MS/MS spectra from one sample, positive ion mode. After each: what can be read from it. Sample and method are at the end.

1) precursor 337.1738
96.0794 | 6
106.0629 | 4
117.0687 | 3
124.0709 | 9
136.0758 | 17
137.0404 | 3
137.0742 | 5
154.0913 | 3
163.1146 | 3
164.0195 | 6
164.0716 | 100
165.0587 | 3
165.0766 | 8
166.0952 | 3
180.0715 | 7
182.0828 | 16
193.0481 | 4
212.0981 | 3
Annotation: Tentative composition C17H25N2O5+. RT 203 s.
Annotated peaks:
96.0794 = C6H10N+
136.0758 = C8H10NO+
164.0716 = C9H10NO2+

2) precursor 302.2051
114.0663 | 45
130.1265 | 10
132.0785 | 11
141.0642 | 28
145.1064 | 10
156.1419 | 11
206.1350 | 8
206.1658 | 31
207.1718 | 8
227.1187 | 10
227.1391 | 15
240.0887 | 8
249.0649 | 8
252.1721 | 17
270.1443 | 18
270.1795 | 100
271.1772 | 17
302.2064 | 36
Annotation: Precursor loses CH4O to 270.1795. Candidate ion formulas, none certain: C14H28N3O4+ 0.19. RT 195 s.

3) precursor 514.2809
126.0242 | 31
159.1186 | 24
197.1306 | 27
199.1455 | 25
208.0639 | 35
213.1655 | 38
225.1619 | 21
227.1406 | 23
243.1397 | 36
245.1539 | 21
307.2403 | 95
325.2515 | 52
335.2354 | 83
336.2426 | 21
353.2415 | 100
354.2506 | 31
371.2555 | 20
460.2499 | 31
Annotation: Tentatively CC(CCC(=O)NCCS(=O)(=O)O)C1CCC2C3C(O)CC4CC(O)CCC4(C)C3CC(=O)C12C or a related isomer (C26H43NO7S, [M+H]+). Likely class: Steroids and steroid derivatives. RT 218 s.
Candidates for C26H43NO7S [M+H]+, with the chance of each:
CC(CCC(=O)NCCS(=O)(=O)O)C1CCC2C3C(O)CC4CC(O)CCC4(C)C3CC(=O)C12C 40%
none of these 60%
Annotated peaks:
159.1186 = C9H19S+
197.1306 = C15H17+
208.0639 = C7H14NO4S+
225.1619 = C17H21+
227.1406 = C16H19O+
307.2403 = C23H31+
325.2515 = C23H33O+
335.2354 = C24H31O+
354.2506 = C16H36NO7+
371.2555 = C24H35O3+
460.2499 = C26H38NO4S+

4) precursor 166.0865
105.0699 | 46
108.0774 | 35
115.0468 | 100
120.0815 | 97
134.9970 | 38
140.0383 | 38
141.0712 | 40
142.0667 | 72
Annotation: C9H12NO2+; most likely C9H11NO2 as [M+H]+. No structure assigned. Much of the strong signal is not assigned to this ion. RT 149 s.

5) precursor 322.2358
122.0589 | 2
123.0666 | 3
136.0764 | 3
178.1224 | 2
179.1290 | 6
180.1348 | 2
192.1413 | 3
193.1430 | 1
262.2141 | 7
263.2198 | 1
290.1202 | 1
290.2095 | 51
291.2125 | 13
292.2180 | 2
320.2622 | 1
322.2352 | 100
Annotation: Tentatively methyl 12-(5-hydroxy-6-methyl-2-pyridinyl)dodecanoate, COC(=O)CCCCCCCCCCCc1ccc(O)c(C)n1 or a related isomer (C19H31NO3, [M+H]+). RT 271 s.
Candidates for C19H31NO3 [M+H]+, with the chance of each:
methyl 12-(5-hydroxy-6-methyl-2-pyridinyl)dodecanoate, COC(=O)CCCCCCCCCCCc1ccc(O)c(C)n1 27%
none of these 73%
Annotated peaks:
136.0764 = C8H10NO+
262.2141 = C17H28NO+
290.2095 = C18H28NO2+
322.2352 = C19H32NO3+ (precursor)

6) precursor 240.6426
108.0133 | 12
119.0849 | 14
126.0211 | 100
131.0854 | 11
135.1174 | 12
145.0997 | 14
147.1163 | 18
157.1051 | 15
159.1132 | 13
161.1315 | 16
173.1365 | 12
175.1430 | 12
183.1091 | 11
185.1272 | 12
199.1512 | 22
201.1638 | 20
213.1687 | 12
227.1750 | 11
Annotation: Unassigned. RT 261 s.

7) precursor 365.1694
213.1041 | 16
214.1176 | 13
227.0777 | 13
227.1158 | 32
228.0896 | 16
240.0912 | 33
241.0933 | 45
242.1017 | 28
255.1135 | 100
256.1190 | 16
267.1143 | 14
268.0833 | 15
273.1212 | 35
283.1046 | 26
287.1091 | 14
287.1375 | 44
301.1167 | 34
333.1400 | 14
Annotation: C18H25N2O6+; most likely C18H24N2O6 as [M+H]+. No structure assigned. RT 211 s.
Annotated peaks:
213.1041 = C13H13N2O+
227.1158 = C14H15N2O+
242.1017 = C11H16NO5+
255.1135 = C15H15N2O2+
267.1143 = C16H15N2O2+
273.1212 = C15H17N2O3+
287.1375 = C16H19N2O3+
301.1167 = C16H17N2O4+

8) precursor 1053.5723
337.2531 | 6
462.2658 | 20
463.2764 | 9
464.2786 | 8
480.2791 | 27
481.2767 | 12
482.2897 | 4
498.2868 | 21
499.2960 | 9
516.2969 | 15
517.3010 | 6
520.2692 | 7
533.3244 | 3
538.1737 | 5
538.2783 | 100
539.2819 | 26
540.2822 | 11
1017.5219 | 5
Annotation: Ion formula C52H90N2NaO14S2+; adduct and structure open. Much of the strong signal is not assigned to this ion. RT 260 s.

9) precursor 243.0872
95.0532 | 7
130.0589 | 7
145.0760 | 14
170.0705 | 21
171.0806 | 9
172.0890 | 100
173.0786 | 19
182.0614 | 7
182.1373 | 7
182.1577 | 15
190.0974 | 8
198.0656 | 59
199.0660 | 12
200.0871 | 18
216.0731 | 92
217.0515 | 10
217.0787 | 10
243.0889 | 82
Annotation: Likely lumichrome, Cc1cc2nc3[nH]c(=O)[nH]c(=O)c3nc2cc1C (C12H10N4O2, [M+H]+). Much of the strong signal is not assigned to this ion. RT 204 s.

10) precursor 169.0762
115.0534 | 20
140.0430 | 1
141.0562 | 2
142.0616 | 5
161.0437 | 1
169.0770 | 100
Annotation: Tentatively Norharman, c1ccc2c(c1)[nH]c1cnccc12 (C11H8N2, [M+H]+). Likely class: Indoles and derivatives. RT 147 s.
Candidates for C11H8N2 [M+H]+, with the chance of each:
Norharman, c1ccc2c(c1)[nH]c1cnccc12 57%
5-Carboline, c1ccc2c(c1)[nH]c1ccncc12 5%
none of these 38%
Annotated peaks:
115.0534 = C9H7+
169.0770 = C11H9N2+ (precursor)

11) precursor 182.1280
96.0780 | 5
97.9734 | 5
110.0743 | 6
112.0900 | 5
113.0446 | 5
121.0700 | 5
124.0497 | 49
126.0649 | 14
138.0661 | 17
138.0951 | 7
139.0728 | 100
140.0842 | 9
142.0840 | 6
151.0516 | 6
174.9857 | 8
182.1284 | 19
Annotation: Precursor loses C4H8 to 126.0649. Candidate ion formulas, none certain: C9H16N3O+ 0.22. RT 161 s.

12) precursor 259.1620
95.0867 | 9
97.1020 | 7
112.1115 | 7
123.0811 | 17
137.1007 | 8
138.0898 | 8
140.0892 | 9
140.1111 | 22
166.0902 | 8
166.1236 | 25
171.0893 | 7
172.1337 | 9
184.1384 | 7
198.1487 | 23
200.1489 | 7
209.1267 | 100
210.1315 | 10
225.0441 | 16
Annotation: Tentative composition C12H23N2O4+. A better scan would help confirm this. RT 210 s.
Annotated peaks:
95.0867 = C7H11+
97.1020 = C7H13+
112.1115 = C7H14N+
123.0811 = C8H11O+
138.0898 = C8H12NO+
166.1236 = C10H16NO+
172.1337 = C9H18NO2+
198.1487 = C11H20NO2+
209.1267 = C11H17N2O2+

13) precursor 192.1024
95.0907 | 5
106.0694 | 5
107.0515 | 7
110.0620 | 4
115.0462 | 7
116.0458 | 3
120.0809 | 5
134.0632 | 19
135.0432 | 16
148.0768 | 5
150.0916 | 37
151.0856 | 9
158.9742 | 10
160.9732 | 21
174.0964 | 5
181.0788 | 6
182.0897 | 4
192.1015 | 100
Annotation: Tentative composition C11H14NO2+. RT 151 s.

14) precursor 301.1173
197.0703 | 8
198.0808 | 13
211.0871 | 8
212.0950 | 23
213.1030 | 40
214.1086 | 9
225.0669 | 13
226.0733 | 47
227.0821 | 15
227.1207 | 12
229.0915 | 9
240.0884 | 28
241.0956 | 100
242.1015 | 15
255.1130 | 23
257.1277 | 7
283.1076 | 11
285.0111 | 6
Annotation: C16H17N2O4+; most likely C16H16N2O4 as [M+H]+. No structure assigned. RT 221 s.
Annotated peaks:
197.0703 = C12H9N2O+
211.0871 = C13H11N2O+
213.1030 = C13H13N2O+
225.0669 = C13H9N2O2+
227.0821 = C13H11N2O2+
241.0956 = C14H13N2O2+
255.1130 = C15H15N2O2+
257.1277 = C15H17N2O2+
283.1076 = C16H15N2O3+

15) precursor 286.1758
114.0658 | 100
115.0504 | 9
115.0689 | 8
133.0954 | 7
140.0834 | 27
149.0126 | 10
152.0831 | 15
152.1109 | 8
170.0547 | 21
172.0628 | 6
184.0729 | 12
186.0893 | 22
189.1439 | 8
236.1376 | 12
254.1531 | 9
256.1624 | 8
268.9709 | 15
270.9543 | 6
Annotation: By mass alone: 133.0954 C5H13N2O2+. Candidate ion formulas, none certain: C13H24N3O4+ 0.14. RT 174 s.

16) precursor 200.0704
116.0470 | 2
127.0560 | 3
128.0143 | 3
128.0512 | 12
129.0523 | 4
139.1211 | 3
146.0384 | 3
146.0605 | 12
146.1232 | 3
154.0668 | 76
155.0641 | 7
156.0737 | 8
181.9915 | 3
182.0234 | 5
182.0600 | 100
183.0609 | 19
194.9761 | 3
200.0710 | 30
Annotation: Precursor loses H2O to 182.0600, CH2O2 to 154.0668. RT 200 s.

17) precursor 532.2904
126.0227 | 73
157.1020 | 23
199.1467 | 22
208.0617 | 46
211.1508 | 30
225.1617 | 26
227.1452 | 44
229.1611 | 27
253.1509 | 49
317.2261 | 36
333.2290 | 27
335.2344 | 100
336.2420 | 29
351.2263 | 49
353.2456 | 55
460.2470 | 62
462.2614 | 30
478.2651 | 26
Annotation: Ion formula C26H46NO8S+; adduct and structure open. Likely class: Steroids and steroid derivatives. A better scan would help confirm this. RT 235 s.
Annotated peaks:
126.0227 = C2H8NO3S+
157.1020 = C12H13+
199.1467 = C15H19+
211.1508 = C13H23S+
225.1617 = C17H21+
229.1611 = C13H25OS+
335.2344 = C24H31O+
353.2456 = C24H33O2+
478.2651 = C26H40NO5S+

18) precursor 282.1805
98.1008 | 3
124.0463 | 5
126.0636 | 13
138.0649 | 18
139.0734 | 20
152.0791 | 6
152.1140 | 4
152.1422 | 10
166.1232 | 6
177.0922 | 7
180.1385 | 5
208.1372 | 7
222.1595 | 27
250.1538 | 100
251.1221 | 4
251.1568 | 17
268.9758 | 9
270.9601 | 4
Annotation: C14H24N3O3+; most likely C14H23N3O3 as [M+H]+. No structure assigned. RT 231 s.
Annotated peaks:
138.0649 = C6H8N3O+
152.1422 = C10H18N+
166.1232 = C10H16NO+
177.0922 = C11H13O2+
180.1385 = C11H18NO+
222.1595 = C12H20N3O+
250.1538 = C13H20N3O2+

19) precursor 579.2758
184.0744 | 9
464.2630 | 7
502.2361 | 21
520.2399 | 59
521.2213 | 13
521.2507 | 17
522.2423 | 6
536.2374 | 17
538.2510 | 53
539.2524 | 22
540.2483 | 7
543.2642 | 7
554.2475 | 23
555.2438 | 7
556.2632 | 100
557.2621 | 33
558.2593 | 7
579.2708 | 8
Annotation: Tentative composition C30H43O11+. A better scan would help confirm this. Much of the strong signal is not assigned to this ion. RT 264 s.

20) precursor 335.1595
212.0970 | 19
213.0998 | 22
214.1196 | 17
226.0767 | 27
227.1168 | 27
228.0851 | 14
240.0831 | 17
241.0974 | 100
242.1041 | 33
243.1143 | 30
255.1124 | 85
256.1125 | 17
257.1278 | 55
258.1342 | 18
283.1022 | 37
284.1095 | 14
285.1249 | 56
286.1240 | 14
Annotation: C17H23N2O5+; most likely C17H22N2O5 as [M+H]+. No structure assigned. RT 226 s.
Annotated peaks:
227.1168 = C14H15N2O+
228.0851 = C10H14NO5+
241.0974 = C14H13N2O2+
243.1143 = C14H15N2O2+
255.1124 = C15H15N2O2+
257.1278 = C15H17N2O2+
258.1342 = C12H20NO5+
285.1249 = C16H17N2O3+

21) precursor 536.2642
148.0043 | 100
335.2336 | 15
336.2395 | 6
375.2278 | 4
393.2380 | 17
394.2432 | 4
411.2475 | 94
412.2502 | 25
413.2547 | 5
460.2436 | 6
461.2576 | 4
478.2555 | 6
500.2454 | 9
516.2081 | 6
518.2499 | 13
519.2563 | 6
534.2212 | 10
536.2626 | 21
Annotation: Tentatively CC(CCC(=O)NCCS(=O)(=O)O)C1CCC2C3C(O)CC4CC(O)CCC4(C)C3CC(=O)C12C or a related isomer (C26H43NO7S, [M+Na]+). Likely class: Steroids and steroid derivatives. RT 240 s.
Annotated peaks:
411.2475 = C24H36NaO4+
478.2555 = C24H41NNaO5S+
518.2499 = C26H41NNaO6S+
536.2626 = C26H43NNaO7S+ (precursor)

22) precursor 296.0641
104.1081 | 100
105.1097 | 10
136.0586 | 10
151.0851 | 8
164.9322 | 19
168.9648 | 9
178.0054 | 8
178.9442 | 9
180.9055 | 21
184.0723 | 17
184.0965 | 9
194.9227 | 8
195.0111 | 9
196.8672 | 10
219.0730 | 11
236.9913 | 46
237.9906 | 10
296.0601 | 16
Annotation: Likely Glycero-3-phosphocholine, C[N+](C)(C)CCOP(=O)([O-])OCC(O)CO (C8H20NO6P, [M+K]+). A better scan would help confirm this. RT 16 s.
Candidates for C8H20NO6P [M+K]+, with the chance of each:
Glycero-3-phosphocholine, C[N+](C)(C)CCOP(=O)([O-])OCC(O)CO 80%
none of these 20%
Annotated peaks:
104.1081 = C5H14NO+ choline
168.9648 = CH7KO5P+
236.9913 = C5H11KO6P+

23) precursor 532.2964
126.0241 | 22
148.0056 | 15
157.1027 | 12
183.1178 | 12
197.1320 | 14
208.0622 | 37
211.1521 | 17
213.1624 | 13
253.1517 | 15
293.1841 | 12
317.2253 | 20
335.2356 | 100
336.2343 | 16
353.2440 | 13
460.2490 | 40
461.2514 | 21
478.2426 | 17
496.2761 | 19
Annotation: Tentative composition C26H46NO8S+. Likely class: Steroids and steroid derivatives. RT 247 s.
Annotated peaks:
148.0056 = C4H6NO3S+
183.1178 = C14H15+
197.1320 = C15H17+
211.1521 = C13H23S+
213.1624 = C16H21+
317.2253 = C24H29+
335.2356 = C24H31O+
353.2440 = C24H33O2+
460.2490 = C26H38NO4S+
461.2514 = C23H41O7S+
478.2426 = C22H40NO8S+
496.2761 = C26H42NO6S+

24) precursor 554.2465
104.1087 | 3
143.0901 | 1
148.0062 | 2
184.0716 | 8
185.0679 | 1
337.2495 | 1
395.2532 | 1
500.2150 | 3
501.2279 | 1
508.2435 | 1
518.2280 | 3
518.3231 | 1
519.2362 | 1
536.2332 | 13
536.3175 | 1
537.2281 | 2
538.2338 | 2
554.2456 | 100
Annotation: Precursor loses H2O to 536.2332, 2 H2O to 518.2280, 3 H2O to 500.2150. Candidate ion formulas, none certain: C29H36N3O8+ 0.61. Top candidate: [M+H]+ of C29H35N3O8. If C29H36N3O8+: fragments: 537.2281 C29H33N2O8+, 536.2332 C29H34N3O7+, 518.2280 C29H32N3O6+, 508.2435 C28H34N3O6+, 501.2279 C26H33N2O8+, 500.2150 C29H30N3O5+, 395.2532 C26H35O3+, 184.0716 C7H10N3O3+. RT 258 s.

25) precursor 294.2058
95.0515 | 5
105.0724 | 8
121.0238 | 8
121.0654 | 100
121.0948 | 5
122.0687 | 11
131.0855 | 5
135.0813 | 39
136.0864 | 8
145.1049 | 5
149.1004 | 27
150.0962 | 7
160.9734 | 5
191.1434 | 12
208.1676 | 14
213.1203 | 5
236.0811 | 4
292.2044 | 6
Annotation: Candidate ion formulas, none certain: C17H28NO3+ 0.71. Top candidate: [M+H]+ of C17H27NO3. If C17H28NO3+: peaks explained: 208.1676 C13H22NO+, 191.1434 C13H19O+, 135.0813 C9H11O+, 131.0855 C10H11+, 121.0654 C8H9O+. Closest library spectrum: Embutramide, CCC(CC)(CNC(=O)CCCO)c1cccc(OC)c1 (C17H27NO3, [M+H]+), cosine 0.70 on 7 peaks; too weak to name it. RT 270 s.

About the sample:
Source given for the study: animalia
Acquired on: maXis
Preparation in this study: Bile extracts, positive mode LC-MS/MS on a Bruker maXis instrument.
Method: positive mode LC-MS/MS, maXis
Material: bile
Study: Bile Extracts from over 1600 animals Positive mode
Tags: Bile Acids, Animals, Bile Salts
MassIVE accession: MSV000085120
